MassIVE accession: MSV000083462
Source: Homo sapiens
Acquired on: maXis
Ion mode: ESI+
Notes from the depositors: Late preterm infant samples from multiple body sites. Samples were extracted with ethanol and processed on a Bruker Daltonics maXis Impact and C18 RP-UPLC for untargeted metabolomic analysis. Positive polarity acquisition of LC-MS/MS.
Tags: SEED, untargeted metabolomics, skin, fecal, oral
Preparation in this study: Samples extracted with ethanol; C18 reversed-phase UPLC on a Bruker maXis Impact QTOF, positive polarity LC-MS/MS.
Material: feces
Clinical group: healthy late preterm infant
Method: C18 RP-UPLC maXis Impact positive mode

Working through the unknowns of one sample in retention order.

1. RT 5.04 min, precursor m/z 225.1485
91.0542:62 "C7H7+";
95.0471:73;
99.0433:57;
105.0348:170 "C7H5O+";
105.0695:78 "C8H9+";
109.1015:74 "C8H13+";
121.1007:91 "C9H13+";
123.0811:109 "C8H11O+";
125.0931:57;
149.0597:161;
165.1304:61;
171.0307:68;
177.0918:193 "C11H13O2+ (C2H8O lost)";
195.0742:56;
195.1046:155;
210.1271:205 "C12H18O3+•";
219.0938:76;
225.1483:1000 "C13H21O3+ (precursor)"
Result: Likely formula C13H20O3 ([M+H]+, ion C13H21O3+). A better scan would help confirm this. Estimated probability 0.88.

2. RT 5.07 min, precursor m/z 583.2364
143.0851:194 "C11H11+";
144.0885:60;
159.1174:46 "C12H15+";
201.1277:283 "C14H17O+";
261.1482:65;
267.1563:53 "C13H24NaO4+";
283.1311:55 "C16H20NaO3+";
343.1539:115 "C18H24NaO5+";
403.1728:239 "C20H28NaO7+";
404.1771:46;
463.1941:384 "C22H32NaO9+";
464.1982:99;
523.2156:688 "C24H36NaO11+ (C2H4O2 lost)";
524.2184:174;
525.2227:44;
580.3533:48;
581.3602:70;
583.2360:1000 "C26H40NaO13+ (precursor)"
Result: Best ion formula, uncertain: C26H40NaO13+. Estimated probability 0.58.

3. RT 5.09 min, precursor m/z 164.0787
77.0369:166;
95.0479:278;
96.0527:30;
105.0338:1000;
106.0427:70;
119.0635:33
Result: Ion formula C10H11O2+; adduct and structure open. The selected precursor is its M+1 isotope peak. Estimated probability 0.91.

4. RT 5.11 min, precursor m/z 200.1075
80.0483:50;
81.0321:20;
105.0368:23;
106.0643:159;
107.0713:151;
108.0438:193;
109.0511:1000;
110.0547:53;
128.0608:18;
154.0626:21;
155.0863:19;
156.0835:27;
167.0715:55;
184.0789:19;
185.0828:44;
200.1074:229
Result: Best ion formula, uncertain: C13H14NO+. A better scan would help confirm this.

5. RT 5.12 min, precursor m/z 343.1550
81.0687:27;
93.0699:27;
97.0637:26;
105.0326:946;
105.0686:21;
106.0366:53;
107.0829:28;
121.1000:34;
123.0809:23;
123.1166:24;
133.0996:32;
135.0800:38;
135.1149:20;
149.0593:106 "C9H9O2+";
157.0996:22;
163.0752:1000 "C10H11O2+";
164.0789:61;
279.1955:20
Result: [M+H]+ of C20H22O5; a weak lead is Di(propylene glycol) dibenzoate, CC(COCC(C)OC(=O)c1ccccc1)OC(=O)c1ccccc1 or something close to it. A better scan would help confirm this. Estimated probability 0.60.
Chance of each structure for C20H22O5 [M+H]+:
Di(propylene glycol) dibenzoate, CC(COCC(C)OC(=O)c1ccccc1)OC(=O)c1ccccc1: 40%
2-(2-benzoyloxypropoxy)propyl benzoate, CC(COC(=O)c1ccccc1)OCC(C)OC(=O)c1ccccc1: 18%
3-(3-benzoyloxypropoxy)propyl benzoate, O=C(OCCCOCCCOC(=O)c1ccccc1)c1ccccc1: 9%
3-(2-benzoyloxypropoxy)propyl benzoate, CC(COCCCOC(=O)c1ccccc1)OC(=O)c1ccccc1: 3%
something else: 30%

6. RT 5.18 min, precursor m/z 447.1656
89.0568:20;
105.0329:219 "C7H5O+";
106.0364:36;
133.0633:25;
149.0241:309 "C8H5O3+";
149.0595:1000 "C9H9O2+";
150.0259:22;
150.0629:109;
163.0759:107 "C10H11O2+";
164.0789:24;
171.1025:19;
193.0497:29;
193.0856:43 "C11H13O3+";
227.1286:24;
229.0685:130;
327.1417:128;
429.2504:17;
445.2507:22
Result: Best ion formula, uncertain: C23H27O9+. Class: Benzene and substituted derivatives. Estimated probability 0.90.
Chance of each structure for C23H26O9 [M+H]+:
O=C(OCCOCCOCCOCCOC(=O)c1ccccc1C(=O)O)c1ccccc1 (in silico): 13%
O=C(OCCOCCOC(=O)c1ccccc1C(=O)OCCOCCO)c1ccccc1 (in silico): 6%
something else: 81%

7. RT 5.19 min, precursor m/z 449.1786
105.0328:289 "C5H6NaO+";
121.0992:25;
149.0228:291 "C6H6NaO3+";
149.0595:1000 "C9H9O2+";
150.0271:30;
150.0627:118;
163.0746:58 "C8H12NaO2+";
193.0511:36;
193.0856:26;
215.0233:36;
229.0701:225 "C8H14NaO6+";
243.1001:26;
261.1478:26;
327.1411:170 "C14H24NaO7+";
328.1461:37;
447.1692:29;
447.2729:179;
449.1780:785 "C21H30NaO9+ (precursor)"
Result: Best ion formula, uncertain: C21H30NaO9+. Estimated probability 0.51.

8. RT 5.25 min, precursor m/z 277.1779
79.0492:54;
93.0680:74;
95.0840:62;
105.0328:87;
105.0692:73;
107.0852:81 "C8H11+";
121.0281:50;
121.1029:67 "C9H13+";
127.0152:75;
131.0866:69 "C10H11+";
133.1000:107;
135.1166:112 "C10H15+";
147.1166:97 "C11H15+";
149.1337:57 "C11H17+";
159.1174:52 "C12H15+";
197.0081:50;
215.0216:108;
277.1768:1000 "C15H26NaO3+ (precursor)"
Result: Best ion formula, uncertain: C15H26NaO3+. A better scan would help confirm this. Estimated probability 0.82.
Chance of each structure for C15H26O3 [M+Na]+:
6-Acetoxydihydrotheaspirane, CC(=O)OC1(C)CCCC(C)(C)C12CCC(C)O2: 43%
something else: 57%

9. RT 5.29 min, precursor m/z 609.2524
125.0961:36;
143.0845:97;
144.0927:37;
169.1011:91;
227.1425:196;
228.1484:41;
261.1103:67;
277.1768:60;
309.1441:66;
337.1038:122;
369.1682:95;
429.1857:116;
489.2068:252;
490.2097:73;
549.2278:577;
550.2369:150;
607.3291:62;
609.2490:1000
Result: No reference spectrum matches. No formula scored well. Losses from the precursor: C2H4O2 to 549.2278, C6H12O6 to 429.1857.

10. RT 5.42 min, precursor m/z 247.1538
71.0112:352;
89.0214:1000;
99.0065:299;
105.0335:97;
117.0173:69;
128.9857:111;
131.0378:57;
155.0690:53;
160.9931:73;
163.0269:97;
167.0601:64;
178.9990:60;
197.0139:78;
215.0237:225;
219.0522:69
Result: Best ion formula, uncertain: C12H23O5+. A better scan would help confirm this. Some main peaks are unassigned, so the spectrum may be mixed.

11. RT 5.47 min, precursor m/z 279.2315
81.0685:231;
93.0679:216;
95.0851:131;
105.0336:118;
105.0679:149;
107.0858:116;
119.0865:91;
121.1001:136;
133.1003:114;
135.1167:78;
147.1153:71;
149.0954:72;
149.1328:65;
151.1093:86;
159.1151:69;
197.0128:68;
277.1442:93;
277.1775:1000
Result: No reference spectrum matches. No formula scored well. Fragments with one fitting formula: 149.1328 C11H17+, 119.0865 C9H11+, 107.0858 C8H11+.

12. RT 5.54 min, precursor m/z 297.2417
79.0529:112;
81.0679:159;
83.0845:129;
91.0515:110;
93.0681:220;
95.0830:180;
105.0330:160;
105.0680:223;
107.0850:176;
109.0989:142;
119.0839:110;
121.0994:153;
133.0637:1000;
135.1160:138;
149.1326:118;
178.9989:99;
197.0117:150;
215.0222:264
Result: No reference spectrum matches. No formula scored well.

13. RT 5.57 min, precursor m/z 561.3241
111.0797:236 "C5H12NaO+";
125.0946:713 "C6H14NaO+";
153.0917:262 "C9H13O2+";
157.0845:388 "C6H14NaO3+";
171.1006:435 "C7H16NaO3+";
175.0953:407;
189.1122:647 "C9H17O4+";
213.1125:395 "C11H17O4+";
227.1278:1000;
245.1378:390 "C10H22NaO5+";
307.0938:302 "C17H16NaO4+";
355.2116:602;
369.2243:260 "C18H34NaO6+";
373.2183:596;
387.2357:363 "C27H31O2+";
525.3034:246;
543.3134:336 "C33H44NaO5+ (H2O lost)";
559.3234:384
Result: Best ion formula, uncertain: C33H46NaO6+. This ion alone may not settle the call. Estimated probability 0.59.

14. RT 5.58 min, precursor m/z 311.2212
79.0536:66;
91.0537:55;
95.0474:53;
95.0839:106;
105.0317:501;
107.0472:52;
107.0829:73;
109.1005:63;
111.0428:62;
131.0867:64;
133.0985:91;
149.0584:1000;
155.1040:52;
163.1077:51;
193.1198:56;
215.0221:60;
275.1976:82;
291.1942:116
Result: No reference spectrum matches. No formula scored well.

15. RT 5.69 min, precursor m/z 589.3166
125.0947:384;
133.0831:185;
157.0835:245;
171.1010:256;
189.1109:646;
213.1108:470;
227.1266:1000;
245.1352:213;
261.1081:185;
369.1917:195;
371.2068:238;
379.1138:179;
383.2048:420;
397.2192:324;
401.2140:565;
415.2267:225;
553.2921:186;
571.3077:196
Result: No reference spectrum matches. No formula scored well. Losses from the precursor: H2O to 571.3077, 2 H2O to 553.2921.

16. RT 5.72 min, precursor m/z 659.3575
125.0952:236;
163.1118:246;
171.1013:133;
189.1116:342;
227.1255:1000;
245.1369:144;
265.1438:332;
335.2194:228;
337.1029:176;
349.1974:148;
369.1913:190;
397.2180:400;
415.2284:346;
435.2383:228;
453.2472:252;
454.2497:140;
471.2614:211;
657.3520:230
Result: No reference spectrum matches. No formula scored well.

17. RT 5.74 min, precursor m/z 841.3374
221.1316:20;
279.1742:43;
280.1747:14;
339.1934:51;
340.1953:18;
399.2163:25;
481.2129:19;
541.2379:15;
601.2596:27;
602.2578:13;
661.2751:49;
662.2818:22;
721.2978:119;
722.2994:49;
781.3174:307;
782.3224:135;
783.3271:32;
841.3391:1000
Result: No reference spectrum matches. No formula scored well. Losses from the precursor: C2H4O2 to 781.3174, C6H12O6 to 661.2751.

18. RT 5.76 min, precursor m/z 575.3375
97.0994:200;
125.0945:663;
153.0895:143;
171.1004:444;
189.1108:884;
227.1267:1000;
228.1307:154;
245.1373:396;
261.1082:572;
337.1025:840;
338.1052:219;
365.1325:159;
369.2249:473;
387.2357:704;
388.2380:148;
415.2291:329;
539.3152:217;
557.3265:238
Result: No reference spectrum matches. No formula scored well. Losses from the precursor: H2O to 557.3265, 2 H2O to 539.3152.

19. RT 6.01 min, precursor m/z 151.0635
77.0366:245;
78.0398:29;
95.0471:295;
96.0503:33;
105.0331:1000 "C5H3N3+•";
106.0361:159;
149.0582:198
Result: Likely formula C6H6N4O ([M+H]+, ion C6H7N4O+). A better scan would help confirm this. Estimated probability 0.72.

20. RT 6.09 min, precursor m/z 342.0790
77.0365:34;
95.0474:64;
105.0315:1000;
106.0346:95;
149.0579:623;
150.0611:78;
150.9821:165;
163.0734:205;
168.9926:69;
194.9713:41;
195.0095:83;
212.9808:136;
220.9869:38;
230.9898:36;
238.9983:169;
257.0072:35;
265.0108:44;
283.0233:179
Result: Probably not a sample metabolite as such: calcium adduct ion, CaC17H19N2OCl+. Estimated probability 0.55.

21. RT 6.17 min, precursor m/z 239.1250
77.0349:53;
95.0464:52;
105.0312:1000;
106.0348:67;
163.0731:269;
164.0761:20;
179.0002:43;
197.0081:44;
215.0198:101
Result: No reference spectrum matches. Ranked ion formulas (unconfirmed): C8H19N2O6+ (score 0.38, explains 64%).

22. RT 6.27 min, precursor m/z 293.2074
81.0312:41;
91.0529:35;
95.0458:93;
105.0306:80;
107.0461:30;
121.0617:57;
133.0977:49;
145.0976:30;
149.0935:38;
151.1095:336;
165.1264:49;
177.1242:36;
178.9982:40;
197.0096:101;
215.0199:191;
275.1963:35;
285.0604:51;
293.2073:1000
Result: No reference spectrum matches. No formula scored well. Losses from the precursor: H2O to 275.1963. Fragments with one fitting formula: 145.0976 C6H13N2O2+.

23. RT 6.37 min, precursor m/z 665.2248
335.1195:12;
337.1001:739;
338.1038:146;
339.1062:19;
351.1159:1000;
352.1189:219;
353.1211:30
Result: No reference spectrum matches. Ranked ion formulas (unconfirmed): C33H38NaO13+ (score 0.17, explains 100%).

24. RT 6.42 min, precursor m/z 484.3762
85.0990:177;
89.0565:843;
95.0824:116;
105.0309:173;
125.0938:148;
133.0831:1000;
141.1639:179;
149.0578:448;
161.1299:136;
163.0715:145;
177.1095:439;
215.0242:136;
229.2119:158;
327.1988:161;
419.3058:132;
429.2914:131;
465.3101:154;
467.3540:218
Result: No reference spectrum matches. No formula scored well. Fragments with one fitting formula: 141.1639 C10H21+.

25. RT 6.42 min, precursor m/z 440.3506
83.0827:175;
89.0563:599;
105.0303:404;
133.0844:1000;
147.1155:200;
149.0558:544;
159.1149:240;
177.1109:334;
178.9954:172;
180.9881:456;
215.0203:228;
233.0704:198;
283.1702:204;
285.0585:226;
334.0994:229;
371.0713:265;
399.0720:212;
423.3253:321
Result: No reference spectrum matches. No formula scored well. Losses from the precursor: NH3 to 423.3253.
